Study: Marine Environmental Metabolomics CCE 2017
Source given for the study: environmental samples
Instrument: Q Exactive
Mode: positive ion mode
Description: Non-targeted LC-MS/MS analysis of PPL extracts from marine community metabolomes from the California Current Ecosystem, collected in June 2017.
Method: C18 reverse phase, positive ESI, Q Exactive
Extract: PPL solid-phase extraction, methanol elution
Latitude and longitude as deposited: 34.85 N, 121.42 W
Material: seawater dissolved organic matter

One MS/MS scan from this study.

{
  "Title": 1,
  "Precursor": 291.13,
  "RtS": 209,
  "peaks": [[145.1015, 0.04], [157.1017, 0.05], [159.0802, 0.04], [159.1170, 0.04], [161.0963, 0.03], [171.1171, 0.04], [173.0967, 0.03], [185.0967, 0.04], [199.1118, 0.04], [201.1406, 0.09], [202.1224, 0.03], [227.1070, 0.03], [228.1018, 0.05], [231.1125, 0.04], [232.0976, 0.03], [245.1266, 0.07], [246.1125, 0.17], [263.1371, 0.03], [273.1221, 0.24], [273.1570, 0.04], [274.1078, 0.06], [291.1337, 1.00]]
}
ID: Not annotated.
